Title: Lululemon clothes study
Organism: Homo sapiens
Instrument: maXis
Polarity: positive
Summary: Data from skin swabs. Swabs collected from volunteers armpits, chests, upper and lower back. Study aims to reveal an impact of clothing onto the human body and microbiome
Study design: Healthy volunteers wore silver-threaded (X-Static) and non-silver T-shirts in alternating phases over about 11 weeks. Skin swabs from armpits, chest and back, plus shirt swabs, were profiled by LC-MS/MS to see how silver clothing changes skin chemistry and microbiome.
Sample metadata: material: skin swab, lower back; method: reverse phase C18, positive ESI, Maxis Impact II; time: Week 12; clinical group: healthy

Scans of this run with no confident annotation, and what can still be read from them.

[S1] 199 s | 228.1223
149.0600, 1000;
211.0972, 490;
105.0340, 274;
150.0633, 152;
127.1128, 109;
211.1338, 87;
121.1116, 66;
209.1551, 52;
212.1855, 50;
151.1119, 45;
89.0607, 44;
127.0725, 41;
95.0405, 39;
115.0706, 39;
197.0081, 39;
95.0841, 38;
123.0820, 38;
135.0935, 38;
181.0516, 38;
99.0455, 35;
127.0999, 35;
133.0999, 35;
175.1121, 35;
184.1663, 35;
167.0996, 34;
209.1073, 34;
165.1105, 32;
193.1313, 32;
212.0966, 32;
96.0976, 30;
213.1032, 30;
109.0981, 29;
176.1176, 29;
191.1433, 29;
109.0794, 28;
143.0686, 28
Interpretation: [M+NH4]+ of C11H14O4, probably 2-(2-Hydroxyethoxy)ethyl benzoate, O=C(OCCOCCO)c1ccccc1.
Fragment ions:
89.0607: C4H9O2+
105.0340: C7H5O+ benzoyl
127.1128: C8H15O+
149.0600: C9H9O2+ loss of C2H9NO2
151.1119: C10H15O+ loss of CH3NO3
211.0972: C11H15O4+ loss of NH3
Chance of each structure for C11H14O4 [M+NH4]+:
2-(2-Hydroxyethoxy)ethyl benzoate, O=C(OCCOCCO)c1ccccc1 72%
other 28%

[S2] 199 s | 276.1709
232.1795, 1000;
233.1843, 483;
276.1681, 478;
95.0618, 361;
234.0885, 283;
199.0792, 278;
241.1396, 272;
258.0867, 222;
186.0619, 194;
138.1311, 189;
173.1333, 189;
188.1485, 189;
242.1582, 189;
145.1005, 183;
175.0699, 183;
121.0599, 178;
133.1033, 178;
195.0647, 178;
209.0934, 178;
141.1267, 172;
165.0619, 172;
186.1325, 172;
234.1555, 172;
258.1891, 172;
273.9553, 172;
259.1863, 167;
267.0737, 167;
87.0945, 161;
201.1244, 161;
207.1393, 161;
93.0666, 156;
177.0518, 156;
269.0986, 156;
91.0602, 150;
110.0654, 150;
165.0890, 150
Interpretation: Best ion formula, uncertain: C15H22N3O2+. This scan alone may not settle the call. Some main peaks are unassigned, so the spectrum may be mixed.

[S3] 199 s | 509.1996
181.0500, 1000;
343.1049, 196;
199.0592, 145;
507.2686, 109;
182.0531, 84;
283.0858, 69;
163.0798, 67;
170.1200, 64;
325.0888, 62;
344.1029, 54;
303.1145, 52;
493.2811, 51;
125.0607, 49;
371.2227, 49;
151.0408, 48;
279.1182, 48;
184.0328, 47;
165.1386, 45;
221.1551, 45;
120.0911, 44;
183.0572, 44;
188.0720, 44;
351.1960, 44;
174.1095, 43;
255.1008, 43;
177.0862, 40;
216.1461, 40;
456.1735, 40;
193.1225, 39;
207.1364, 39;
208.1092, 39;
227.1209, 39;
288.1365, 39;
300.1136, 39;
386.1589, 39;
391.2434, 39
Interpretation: Best ion formula, uncertain: C25H33O11+.
Fragment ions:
125.0607: C7H9O2+
151.0408: C8H7O3+
181.0500: C9H9O4+
199.0592: C9H11O5+
221.1551: C14H21O2+
255.1008: C16H15O3+
279.1182: C22H15+
325.0888: C15H17O8+
343.1049: C15H19O9+
351.1960: C23H27O3+

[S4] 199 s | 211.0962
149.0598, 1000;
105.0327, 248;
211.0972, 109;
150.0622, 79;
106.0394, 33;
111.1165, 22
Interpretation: [M+H]+ of C11H14O4, probably 2-(2-Hydroxyethoxy)ethyl benzoate, O=C(OCCOCCO)c1ccccc1.
Fragment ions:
105.0327: C7H5O+ benzoyl
149.0598: C9H9O2+ loss of C2H6O2
211.0972: C11H15O4+ precursor
Chance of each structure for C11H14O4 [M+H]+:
2-(2-Hydroxyethoxy)ethyl benzoate, O=C(OCCOCCO)c1ccccc1 74%
other 26%

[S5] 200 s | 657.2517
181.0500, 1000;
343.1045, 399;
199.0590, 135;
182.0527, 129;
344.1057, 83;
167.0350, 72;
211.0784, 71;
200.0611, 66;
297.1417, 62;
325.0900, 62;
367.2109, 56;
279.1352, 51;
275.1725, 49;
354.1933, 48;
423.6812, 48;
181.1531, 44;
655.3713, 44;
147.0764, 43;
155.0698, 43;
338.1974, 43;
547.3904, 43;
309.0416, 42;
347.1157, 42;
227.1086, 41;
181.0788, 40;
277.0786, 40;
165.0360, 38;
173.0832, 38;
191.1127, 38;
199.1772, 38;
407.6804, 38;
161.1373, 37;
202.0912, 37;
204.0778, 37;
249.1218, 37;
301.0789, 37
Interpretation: Likely formula C34H40O13 ([M+H]+, ion C34H41O13+).
Fragment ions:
155.0698: C8H11O3+
167.0350: C8H7O4+
181.0500: C9H9O4+
199.0590: C9H11O5+
227.1086: C15H15O2+
279.1352: C19H19O2+
309.0416: C17H9O6+
325.0900: C15H17O8+
343.1045: C15H19O9+
367.2109: C20H31O6+
Chance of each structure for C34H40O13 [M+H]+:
COc1cc(C(=O)OCC2OC(OC(CCc3ccc(O)cc3)CC(=O)CCc3ccc(O)cc3)C(O)C(O)C2O)cc(OC)c1O (in silico) 12%
other 88%

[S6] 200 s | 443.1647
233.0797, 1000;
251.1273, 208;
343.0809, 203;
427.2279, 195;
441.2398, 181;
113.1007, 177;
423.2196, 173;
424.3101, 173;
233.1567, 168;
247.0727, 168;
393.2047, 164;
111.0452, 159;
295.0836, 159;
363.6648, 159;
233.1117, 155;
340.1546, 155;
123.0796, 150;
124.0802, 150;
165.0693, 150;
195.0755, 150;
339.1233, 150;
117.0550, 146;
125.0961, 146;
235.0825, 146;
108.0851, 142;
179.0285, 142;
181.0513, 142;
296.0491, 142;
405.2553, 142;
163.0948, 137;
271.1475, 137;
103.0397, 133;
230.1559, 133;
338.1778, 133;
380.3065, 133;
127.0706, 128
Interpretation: Best ion formula, uncertain: C22H28NaO8+. This scan alone may not settle the call.
Fragment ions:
103.0397: C4H7O3+
111.0452: C6H7O2+
117.0550: C5H9O3+
125.0961: C8H13O+
163.0948: C7H15O4+
181.0513: C9H9O4+
247.0727: C15H12NaO2+
295.0836: C14H15O7+
343.0809: C16H16NaO7+

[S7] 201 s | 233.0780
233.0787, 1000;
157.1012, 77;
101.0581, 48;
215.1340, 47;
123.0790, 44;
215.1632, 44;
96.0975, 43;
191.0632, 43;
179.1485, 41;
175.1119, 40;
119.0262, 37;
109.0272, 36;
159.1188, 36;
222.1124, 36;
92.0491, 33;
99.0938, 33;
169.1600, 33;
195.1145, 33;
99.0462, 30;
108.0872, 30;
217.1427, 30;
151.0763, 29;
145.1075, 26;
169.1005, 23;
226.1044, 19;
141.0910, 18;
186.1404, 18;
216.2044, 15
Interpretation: Best ion formula, uncertain: C11H14NaO4+. Another ion of the same compound would help confirm this.

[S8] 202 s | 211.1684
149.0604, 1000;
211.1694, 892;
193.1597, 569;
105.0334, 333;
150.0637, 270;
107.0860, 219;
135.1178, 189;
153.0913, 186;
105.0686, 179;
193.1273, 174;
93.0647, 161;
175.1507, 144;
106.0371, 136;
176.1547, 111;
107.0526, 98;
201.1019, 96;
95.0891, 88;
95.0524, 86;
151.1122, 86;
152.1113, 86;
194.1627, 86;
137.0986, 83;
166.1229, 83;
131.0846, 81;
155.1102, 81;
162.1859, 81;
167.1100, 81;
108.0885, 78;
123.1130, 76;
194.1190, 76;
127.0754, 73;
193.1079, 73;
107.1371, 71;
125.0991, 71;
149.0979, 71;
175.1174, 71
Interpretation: Best ion formula, uncertain: C13H23O2+.

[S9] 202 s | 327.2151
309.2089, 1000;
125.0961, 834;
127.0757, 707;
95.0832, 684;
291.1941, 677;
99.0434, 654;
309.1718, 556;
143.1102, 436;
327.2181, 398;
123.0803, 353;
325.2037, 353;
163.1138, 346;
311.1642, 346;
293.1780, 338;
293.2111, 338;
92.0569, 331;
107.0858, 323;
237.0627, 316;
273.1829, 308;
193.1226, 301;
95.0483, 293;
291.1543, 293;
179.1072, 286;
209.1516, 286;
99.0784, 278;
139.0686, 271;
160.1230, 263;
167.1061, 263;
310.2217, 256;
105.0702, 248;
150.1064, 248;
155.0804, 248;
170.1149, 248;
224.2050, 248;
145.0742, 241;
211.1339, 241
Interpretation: Best ion formula, uncertain: C18H31O5+.
Fragment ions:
95.0483: C6H7O+
99.0434: C5H7O2+
105.0702: C8H9+
107.0858: C8H11+
123.0803: C8H11O+
125.0961: C8H13O+
127.0757: C7H11O2+
167.1061: C10H15O2+
179.1072: C11H15O2+
193.1226: C12H17O2+
209.1516: C13H21O2+
211.1339: C12H19O3+
273.1829: C18H25O2+ loss of 3 H2O
291.1941: C18H27O3+ loss of 2 H2O
293.1780: C17H25O4+ loss of CH6O
309.2089: C18H29O4+ loss of H2O
327.2181: C18H31O5+ precursor

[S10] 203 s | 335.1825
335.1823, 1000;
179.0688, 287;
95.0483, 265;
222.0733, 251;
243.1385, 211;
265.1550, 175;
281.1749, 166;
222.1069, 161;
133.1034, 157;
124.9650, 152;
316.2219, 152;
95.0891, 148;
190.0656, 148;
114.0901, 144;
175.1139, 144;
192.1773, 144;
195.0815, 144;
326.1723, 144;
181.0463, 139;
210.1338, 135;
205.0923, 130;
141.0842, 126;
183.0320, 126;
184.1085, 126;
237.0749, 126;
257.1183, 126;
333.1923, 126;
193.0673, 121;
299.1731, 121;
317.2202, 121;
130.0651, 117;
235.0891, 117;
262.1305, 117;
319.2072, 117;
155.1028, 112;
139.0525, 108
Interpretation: Best ion formula, uncertain: C17H28NaO5+. Another ion of the same compound would help confirm this.

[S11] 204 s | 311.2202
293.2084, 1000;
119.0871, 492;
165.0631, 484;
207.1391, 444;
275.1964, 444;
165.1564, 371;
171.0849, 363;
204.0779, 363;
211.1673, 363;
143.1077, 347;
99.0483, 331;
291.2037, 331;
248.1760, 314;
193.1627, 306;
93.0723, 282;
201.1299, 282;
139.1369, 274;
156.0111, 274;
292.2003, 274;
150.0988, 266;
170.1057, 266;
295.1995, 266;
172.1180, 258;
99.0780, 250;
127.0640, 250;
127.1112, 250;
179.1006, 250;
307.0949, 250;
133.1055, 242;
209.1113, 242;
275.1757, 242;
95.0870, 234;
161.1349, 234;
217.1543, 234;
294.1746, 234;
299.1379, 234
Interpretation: Best ion formula, uncertain: C18H31O4+. This scan alone may not settle the call. Some main peaks are unassigned, so the spectrum may be mixed.

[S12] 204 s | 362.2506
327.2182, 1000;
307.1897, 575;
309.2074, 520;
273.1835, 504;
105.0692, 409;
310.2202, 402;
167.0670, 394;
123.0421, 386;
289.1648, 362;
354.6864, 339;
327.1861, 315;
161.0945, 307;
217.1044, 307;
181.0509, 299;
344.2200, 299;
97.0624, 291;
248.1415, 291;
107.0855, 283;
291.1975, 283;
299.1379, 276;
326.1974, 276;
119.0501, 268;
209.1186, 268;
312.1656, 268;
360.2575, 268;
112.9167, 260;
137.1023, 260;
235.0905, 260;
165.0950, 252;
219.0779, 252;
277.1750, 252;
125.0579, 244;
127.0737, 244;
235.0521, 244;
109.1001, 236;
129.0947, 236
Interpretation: Best ion formula, uncertain: C18H36NO6+. This scan alone may not settle the call. Some main peaks are unassigned, so the spectrum may be mixed.

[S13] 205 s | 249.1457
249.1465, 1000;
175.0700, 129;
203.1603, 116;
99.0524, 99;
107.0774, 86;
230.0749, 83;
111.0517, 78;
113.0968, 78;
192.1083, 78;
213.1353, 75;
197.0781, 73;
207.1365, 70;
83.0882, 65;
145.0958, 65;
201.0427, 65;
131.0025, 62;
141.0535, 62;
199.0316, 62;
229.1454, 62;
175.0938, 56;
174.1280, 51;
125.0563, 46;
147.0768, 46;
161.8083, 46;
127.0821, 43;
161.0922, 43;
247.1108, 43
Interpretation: Best ion formula, uncertain: C13H22NaO3+. Another ion of the same compound would help confirm this.

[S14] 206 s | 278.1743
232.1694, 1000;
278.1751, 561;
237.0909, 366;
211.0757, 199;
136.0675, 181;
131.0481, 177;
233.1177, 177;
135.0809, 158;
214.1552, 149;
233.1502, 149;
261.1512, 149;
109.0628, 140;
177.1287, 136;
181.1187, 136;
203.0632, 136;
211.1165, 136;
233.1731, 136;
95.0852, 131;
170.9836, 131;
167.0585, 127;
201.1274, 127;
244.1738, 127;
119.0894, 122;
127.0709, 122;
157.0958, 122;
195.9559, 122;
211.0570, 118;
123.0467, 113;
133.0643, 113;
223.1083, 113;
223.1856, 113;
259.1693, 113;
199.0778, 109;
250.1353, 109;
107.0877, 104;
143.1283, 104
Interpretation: Best ion formula, uncertain: C16H24NO3+. Some main peaks are unassigned, so the spectrum may be mixed.

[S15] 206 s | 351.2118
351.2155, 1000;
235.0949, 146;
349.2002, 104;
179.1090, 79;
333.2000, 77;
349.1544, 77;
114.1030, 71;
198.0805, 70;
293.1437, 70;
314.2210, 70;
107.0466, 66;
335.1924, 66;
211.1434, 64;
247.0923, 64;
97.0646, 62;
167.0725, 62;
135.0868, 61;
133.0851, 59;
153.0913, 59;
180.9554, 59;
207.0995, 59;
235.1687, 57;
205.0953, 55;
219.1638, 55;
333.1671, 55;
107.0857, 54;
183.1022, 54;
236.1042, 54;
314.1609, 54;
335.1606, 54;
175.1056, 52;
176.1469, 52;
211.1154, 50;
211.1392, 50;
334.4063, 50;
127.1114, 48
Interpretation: Best ion formula, uncertain: C20H31O5+. This scan alone may not settle the call.

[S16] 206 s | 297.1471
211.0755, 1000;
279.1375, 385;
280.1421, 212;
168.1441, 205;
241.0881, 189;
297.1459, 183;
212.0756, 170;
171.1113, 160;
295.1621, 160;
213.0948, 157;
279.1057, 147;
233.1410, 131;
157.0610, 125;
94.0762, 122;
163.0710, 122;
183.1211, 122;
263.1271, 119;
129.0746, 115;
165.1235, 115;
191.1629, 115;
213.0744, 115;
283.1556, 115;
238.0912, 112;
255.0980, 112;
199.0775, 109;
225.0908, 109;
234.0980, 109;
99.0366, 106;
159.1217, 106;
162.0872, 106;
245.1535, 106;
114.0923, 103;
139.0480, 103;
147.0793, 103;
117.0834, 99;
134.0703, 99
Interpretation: Best ion formula, uncertain: C19H21O3+. Some main peaks are unassigned, so the spectrum may be mixed.
